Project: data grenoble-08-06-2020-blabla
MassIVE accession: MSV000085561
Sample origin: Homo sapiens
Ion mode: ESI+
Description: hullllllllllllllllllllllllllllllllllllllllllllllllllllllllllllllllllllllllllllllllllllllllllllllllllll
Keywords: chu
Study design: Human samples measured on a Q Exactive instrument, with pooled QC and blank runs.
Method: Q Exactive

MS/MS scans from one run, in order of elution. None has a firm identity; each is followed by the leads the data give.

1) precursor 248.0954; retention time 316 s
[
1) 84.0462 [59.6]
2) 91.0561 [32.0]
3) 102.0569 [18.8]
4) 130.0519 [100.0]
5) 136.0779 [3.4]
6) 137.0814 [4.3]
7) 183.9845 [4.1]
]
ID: Best ion formula, uncertain: C10H18NO4S+. Another ion of the same compound would help confirm this.

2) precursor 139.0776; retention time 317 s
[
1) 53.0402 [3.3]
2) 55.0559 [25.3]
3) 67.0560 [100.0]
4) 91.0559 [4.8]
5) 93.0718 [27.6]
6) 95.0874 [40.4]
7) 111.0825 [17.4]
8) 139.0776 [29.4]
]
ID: Precursor loses CO to 111.0825, CO2 to 95.0874, CH2O2 to 93.0718.

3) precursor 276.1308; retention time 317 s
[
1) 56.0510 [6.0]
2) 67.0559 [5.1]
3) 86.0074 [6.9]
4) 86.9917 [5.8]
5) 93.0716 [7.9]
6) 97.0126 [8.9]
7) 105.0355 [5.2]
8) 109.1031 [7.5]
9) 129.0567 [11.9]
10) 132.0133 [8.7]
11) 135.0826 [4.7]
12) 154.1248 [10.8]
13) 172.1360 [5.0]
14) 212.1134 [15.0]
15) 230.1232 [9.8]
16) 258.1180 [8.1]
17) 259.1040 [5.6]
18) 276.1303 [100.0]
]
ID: Precursor loses NH3 to 259.1040.

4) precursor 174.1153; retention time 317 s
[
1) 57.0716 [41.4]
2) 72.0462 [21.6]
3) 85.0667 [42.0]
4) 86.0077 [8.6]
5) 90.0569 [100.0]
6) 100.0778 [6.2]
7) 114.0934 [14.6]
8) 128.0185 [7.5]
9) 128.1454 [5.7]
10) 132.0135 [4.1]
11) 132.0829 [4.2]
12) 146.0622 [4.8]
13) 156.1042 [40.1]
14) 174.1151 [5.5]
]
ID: Precursor loses H2O to 156.1042, C2H4O2 to 114.0934.

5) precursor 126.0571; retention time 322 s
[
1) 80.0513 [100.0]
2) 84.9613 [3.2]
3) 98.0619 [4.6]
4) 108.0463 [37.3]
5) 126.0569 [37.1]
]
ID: Precursor loses H2O to 108.0463, CH2O2 to 80.0513.

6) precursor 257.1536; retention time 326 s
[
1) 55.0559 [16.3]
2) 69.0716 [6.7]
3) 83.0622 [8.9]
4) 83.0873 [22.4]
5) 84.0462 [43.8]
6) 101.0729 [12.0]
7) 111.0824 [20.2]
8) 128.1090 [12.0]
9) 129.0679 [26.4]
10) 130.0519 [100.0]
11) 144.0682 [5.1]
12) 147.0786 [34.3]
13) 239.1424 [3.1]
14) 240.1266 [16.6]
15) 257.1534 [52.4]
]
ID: Best ion formula, uncertain: C17H21O2+. This spectrum alone may not be enough to confirm it. Much of the strong signal is not assigned to this ion.

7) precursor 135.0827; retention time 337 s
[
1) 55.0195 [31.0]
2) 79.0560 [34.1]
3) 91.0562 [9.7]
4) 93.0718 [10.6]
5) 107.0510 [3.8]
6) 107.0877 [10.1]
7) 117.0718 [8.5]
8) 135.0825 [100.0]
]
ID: Precursor loses H2O to 117.0718, CO to 107.0877, C2H4 to 107.0510, C2H2O to 93.0718.

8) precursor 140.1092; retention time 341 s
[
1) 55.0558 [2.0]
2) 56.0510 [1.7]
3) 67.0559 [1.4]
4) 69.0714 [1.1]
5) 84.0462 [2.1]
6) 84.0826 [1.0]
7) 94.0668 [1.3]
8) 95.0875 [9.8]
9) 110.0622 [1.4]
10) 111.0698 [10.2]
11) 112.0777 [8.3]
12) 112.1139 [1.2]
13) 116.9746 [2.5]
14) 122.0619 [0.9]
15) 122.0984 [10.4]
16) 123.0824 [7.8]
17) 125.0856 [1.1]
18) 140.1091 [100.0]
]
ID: Precursor loses NH3 to 123.0824, H2O to 122.0984, C2H4 to 112.0777, CH3NO to 95.0875.

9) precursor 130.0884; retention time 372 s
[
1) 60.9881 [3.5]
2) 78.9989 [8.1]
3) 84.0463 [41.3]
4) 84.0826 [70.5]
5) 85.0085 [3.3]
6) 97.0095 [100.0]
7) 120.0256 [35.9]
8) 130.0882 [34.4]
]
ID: Precursor loses CH2O2 to 84.0826, C2H6O to 84.0463.

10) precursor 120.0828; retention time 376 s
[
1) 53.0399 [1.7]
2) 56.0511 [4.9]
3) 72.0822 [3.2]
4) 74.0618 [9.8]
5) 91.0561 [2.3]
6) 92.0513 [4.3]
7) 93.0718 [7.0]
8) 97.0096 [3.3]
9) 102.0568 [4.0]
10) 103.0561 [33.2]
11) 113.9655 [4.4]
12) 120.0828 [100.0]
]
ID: Precursor loses NH3 to 103.0561, HCN to 93.0718, C2H4 to 92.0513.

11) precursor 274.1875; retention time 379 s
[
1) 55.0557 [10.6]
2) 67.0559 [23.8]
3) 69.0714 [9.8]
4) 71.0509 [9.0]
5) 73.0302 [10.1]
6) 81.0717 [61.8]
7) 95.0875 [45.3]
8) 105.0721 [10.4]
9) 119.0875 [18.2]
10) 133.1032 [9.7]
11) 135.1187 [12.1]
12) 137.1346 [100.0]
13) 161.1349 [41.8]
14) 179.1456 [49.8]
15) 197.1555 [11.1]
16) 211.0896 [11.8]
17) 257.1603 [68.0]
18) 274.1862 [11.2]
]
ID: Best ion formula, uncertain: C11H24N5O3+. This spectrum alone may not be enough to confirm it. Much of the strong signal is not assigned to this ion.

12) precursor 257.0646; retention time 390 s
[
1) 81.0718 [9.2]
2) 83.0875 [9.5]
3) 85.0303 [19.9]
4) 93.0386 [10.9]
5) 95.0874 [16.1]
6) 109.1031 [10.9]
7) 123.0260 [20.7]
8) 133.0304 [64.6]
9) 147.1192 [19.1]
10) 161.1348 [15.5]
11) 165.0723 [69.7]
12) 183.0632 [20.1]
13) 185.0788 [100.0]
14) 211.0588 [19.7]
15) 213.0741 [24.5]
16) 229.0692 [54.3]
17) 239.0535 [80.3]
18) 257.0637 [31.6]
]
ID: Best ion formula, uncertain: C9H14NaO7+.
Assigned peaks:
  183.0632 C7H12NaO4+ (C2H2O3 lost)
  185.0788 C7H14NaO4+ (C2O3 lost)
  211.0588 C8H12NaO5+ (CH2O2 lost)
  213.0741 C8H14NaO5+ (CO2 lost)
  229.0692 C8H14NaO6+ (CO lost)
  239.0535 C9H12NaO6+ (H2O lost)
  257.0637 C9H14NaO7+ precursor

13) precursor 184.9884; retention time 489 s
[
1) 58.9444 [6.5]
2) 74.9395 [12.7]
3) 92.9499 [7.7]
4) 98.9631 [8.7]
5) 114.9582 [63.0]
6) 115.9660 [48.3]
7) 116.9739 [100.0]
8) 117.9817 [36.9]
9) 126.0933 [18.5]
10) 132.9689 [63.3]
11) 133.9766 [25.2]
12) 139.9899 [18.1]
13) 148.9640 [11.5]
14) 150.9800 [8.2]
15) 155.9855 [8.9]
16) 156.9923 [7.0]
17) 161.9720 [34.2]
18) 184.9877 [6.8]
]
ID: Reads as inorganic or metal-containing ion.

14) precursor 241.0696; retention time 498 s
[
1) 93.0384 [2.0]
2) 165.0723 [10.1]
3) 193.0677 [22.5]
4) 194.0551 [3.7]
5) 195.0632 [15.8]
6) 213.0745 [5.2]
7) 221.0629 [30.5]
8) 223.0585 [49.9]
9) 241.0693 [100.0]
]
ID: Precursor loses HF to 221.0629, CO to 213.0745, CH4S to 193.0677.

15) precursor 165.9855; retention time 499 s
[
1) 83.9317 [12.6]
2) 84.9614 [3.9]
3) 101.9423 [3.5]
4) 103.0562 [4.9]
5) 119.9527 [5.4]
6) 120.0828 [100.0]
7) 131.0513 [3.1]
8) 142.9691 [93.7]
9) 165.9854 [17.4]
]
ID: Reads as inorganic or metal-containing ion.

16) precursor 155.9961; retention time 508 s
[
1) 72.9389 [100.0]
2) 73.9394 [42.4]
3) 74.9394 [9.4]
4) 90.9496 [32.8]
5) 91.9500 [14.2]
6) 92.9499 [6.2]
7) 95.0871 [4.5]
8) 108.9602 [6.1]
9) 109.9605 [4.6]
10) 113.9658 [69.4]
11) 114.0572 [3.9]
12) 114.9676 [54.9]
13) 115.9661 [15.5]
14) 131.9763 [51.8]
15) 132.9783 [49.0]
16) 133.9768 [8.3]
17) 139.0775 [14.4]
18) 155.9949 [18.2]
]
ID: Reads as inorganic or metal-containing ion.

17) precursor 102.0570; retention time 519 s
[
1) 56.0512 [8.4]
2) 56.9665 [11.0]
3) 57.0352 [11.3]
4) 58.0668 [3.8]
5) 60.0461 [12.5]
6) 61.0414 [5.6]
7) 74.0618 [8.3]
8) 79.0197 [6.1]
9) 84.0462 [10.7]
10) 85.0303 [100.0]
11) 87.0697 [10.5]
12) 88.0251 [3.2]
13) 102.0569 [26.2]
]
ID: Precursor loses NH3 to 85.0303, H2O to 84.0462, C2H2O to 60.0461, CH3NO to 57.0352.

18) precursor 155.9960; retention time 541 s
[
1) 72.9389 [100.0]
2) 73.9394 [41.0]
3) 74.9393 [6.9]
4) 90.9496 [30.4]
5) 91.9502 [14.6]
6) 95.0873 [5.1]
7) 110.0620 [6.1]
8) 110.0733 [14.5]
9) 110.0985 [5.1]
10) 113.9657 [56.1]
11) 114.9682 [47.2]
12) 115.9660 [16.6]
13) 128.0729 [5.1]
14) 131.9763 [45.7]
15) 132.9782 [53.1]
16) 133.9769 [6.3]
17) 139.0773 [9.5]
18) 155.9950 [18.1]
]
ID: Reads as inorganic or metal-containing ion.

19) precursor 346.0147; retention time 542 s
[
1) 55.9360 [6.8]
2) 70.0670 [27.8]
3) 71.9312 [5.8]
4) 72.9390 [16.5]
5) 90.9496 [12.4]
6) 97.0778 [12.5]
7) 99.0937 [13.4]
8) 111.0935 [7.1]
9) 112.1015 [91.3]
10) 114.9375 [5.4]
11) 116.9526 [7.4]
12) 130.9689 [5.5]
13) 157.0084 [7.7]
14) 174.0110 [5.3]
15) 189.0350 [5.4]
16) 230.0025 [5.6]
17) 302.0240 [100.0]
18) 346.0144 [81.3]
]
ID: Reads as calcium adduct ion (CaC15H13NO4Cl+).

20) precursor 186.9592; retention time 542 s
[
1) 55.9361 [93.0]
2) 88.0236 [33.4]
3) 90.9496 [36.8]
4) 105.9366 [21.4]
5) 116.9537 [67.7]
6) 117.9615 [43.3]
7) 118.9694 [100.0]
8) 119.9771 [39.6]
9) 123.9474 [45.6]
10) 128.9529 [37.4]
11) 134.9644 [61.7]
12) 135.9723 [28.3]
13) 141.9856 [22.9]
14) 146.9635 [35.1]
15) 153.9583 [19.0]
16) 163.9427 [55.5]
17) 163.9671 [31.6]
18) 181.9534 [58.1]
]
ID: Reads as inorganic or metal-containing ion.

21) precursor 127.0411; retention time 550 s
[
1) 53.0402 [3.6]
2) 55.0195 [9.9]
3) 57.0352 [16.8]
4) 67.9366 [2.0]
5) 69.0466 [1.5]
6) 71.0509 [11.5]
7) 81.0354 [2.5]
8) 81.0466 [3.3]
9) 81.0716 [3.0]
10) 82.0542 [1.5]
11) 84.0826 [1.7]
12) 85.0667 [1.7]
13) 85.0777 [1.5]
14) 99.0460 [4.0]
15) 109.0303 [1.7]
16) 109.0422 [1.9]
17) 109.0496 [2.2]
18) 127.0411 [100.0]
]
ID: Precursor loses H2O to 109.0303, CO to 99.0460, CH2O2 to 81.0354, C2H2O3 to 53.0402.

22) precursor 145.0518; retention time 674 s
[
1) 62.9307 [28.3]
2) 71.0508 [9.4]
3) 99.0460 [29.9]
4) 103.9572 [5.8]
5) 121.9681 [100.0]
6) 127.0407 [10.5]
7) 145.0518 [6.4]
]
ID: Precursor loses H2O to 127.0407, CH2O2 to 99.0460.

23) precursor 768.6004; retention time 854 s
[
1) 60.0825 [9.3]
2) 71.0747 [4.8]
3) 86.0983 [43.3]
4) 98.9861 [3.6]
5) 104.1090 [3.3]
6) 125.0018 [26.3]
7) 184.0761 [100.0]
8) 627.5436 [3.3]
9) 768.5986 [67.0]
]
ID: Best ion formula, uncertain: C41H84N3NaO6P+. Another ion of the same compound would help confirm this.
Assigned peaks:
  184.0761 C12H10NO+
  768.5986 C41H84N3NaO6P+ precursor

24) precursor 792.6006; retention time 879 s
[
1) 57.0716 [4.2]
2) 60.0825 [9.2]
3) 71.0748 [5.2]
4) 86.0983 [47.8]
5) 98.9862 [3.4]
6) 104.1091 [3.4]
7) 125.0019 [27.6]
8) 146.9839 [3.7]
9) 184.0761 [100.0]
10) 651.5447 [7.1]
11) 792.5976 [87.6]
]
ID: Best ion formula, uncertain: C43H84N3NaO6P+. Another ion of the same compound would help confirm this.
Assigned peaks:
  184.0761 C12H10NO+
  792.5976 C43H84N3NaO6P+ precursor

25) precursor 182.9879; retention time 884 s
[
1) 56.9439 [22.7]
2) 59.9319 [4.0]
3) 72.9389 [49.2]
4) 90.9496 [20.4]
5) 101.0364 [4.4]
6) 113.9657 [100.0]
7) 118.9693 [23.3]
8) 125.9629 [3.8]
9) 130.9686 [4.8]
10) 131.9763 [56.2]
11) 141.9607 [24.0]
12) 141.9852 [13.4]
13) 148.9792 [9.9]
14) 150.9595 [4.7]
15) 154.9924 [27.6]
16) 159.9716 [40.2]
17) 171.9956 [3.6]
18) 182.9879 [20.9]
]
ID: Reads as inorganic or metal-containing ion.
